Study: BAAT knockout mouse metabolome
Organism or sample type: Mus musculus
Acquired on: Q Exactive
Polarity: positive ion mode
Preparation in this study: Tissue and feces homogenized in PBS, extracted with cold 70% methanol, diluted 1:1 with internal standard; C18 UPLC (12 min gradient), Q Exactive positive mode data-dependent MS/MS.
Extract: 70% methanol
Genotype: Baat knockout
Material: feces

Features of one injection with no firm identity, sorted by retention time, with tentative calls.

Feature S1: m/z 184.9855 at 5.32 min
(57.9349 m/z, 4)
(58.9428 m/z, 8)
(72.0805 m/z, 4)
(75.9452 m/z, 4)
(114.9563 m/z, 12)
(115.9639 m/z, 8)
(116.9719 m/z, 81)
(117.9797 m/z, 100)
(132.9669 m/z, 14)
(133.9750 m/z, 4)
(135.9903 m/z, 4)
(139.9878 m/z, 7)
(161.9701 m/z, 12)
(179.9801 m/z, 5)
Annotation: Reads as inorganic or metal-containing ion. Confidence 0.80.

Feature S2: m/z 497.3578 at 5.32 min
(67.0542 m/z, 6) = C5H7+
(91.0612 m/z, 7)
(108.0471 m/z, 4)
(109.0762 m/z, 4) = C6H9N2+
(109.1008 m/z, 4) = C8H13+
(191.1539 m/z, 12) = C12H19N2+
(237.1596 m/z, 6) = C13H21N2O2+
(307.2386 m/z, 7) = C18H31N2O2+
(331.0795 m/z, 8)
(379.2567 m/z, 6)
(443.3231 m/z, 4)
(461.3362 m/z, 16) = C27H45N2O4+ loss of 2 H2O
(479.3496 m/z, 29)
(497.3588 m/z, 100) = precursor
Annotation: C27H49N2O6+; most likely C27H48N2O6 as [M+H]+. No structure assigned. Confidence 0.71.

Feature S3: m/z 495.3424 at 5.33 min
(55.0544 m/z, 6) = C4H7+
(67.0542 m/z, 6) = C5H7+
(81.0699 m/z, 7) = C6H9+
(95.0854 m/z, 6) = C7H11+
(105.0700 m/z, 10) = C8H9+
(121.0653 m/z, 6) = C8H9O+
(191.1543 m/z, 18) = C12H19N2+
(237.1593 m/z, 8) = C13H21N2O2+
(305.2214 m/z, 7) = C18H29N2O2+
(336.2153 m/z, 11)
(379.2583 m/z, 10) = C21H35N2O4+
(459.3187 m/z, 16)
(477.3344 m/z, 32)
(495.3447 m/z, 100) = precursor
Annotation: Best ion formula, uncertain: C27H47N2O6+. Confidence 0.56.

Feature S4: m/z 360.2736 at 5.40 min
(60.0445 m/z, 100) = C2H6NO+
(67.0542 m/z, 8) = C5H7+
(81.0697 m/z, 6) = C6H9+
(95.0855 m/z, 4) = C7H11+
(109.1012 m/z, 10) = C8H13+
(125.0960 m/z, 4)
(142.1219 m/z, 4)
(155.1062 m/z, 5) = C9H15O2+
(160.1328 m/z, 9) = C8H18NO2+
(173.1174 m/z, 14) = C9H17O3+
(187.1320 m/z, 11) = C10H19O3+
(246.1321 m/z, 5)
(246.1701 m/z, 5) = C12H24NO4+
(360.2751 m/z, 27) = precursor
Annotation: C19H38NO5+; most likely C19H37NO5 as [M+H]+. No structure assigned. Confidence 0.84.

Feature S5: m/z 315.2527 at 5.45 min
(55.0544 m/z, 24) = C4H7+
(67.0543 m/z, 41) = C5H7+
(69.0699 m/z, 45) = C5H9+
(79.0542 m/z, 25) = C6H7+
(81.0697 m/z, 64) = C6H9+
(93.0699 m/z, 30) = C7H9+
(95.0854 m/z, 47) = C7H11+
(97.1012 m/z, 24) = C7H13+
(109.1010 m/z, 19) = C8H13+
(121.1011 m/z, 54) = C9H13+
(139.1116 m/z, 50) = C9H15O+
(203.1276 m/z, 100) = C10H19O4+
(259.1901 m/z, 36) = C14H27O4+ (*OC(=O)CCCCCCCCC(=O)OCCCC)
(279.2314 m/z, 52) = C18H31O2+ loss of 2 H2O
Annotation: Likely Dibutyl sebacate, CCCCOC(=O)CCCCCCCCC(=O)OCCCC (C18H34O4, [M+H]+). Class: Fatty Acyls. Confidence 0.88.
Candidates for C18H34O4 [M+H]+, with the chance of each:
88% Dibutyl sebacate, CCCCOC(=O)CCCCCCCCC(=O)OCCCC
12% something else

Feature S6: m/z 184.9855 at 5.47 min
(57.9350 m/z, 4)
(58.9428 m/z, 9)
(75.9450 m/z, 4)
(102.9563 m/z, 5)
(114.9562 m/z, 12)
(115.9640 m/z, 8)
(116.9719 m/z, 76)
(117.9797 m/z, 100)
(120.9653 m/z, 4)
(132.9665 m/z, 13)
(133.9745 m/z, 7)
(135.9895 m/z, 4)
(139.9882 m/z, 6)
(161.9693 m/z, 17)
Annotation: Reads as inorganic or metal-containing ion. Confidence 0.80.

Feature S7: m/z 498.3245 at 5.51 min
(75.0261 m/z, 13) = C3H7S+
(95.0854 m/z, 13) = C7H11+
(98.0600 m/z, 41) = C5H8NO+
(107.0856 m/z, 12) = C8H11+
(108.0477 m/z, 100) = C3H10NOS+
(157.1012 m/z, 12) = C12H13+
(209.1324 m/z, 14) = C16H17+
(319.2417 m/z, 24) = C24H31+
(337.2520 m/z, 50) = C24H33O+
(380.2936 m/z, 67) = C26H38NO+
(398.3053 m/z, 26) = C26H40NO2+
(444.2922 m/z, 88) = C27H42NO2S+ loss of 3 H2O
(462.3016 m/z, 44) = C27H44NO3S+ loss of 2 H2O
(480.3118 m/z, 23)
Annotation: [M+H]+ of C27H47NO5S; best candidate, uncertain: CC(CCC(=O)NCCS(C)=O)C1CCC2C3C(O)CC4CC(O)CCC4(C)C3CC(O)C12C. Class: Steroids and steroid derivatives. Confidence 0.59.
Candidates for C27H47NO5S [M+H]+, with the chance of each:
59% CC(CCC(=O)NCCS(C)=O)C1CCC2C3C(O)CC4CC(O)CCC4(C)C3CC(O)C12C
41% something else

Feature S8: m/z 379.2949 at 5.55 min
(67.0534 m/z, 26) = C5H7+
(69.0689 m/z, 6) = C5H9+
(72.0798 m/z, 40) = C4H10N+
(81.0688 m/z, 19)
(95.0844 m/z, 6)
(105.0699 m/z, 6) = C8H9+
(129.0697 m/z, 7) = C10H9+
(147.0803 m/z, 15) = C10H11O+
(163.0753 m/z, 9) = C10H11O2+
(175.0752 m/z, 8) = C11H11O2+
(245.1897 m/z, 8) = C17H25O+
(344.2578 m/z, 22) = C22H34NO2+ loss of H2O + NH3
(361.2841 m/z, 100) = C22H37N2O2+ loss of H2O
(379.2949 m/z, 48) = precursor
Annotation: C22H39N2O3+; most likely C22H38N2O3 as [M+H]+. No structure assigned. Confidence 0.74.
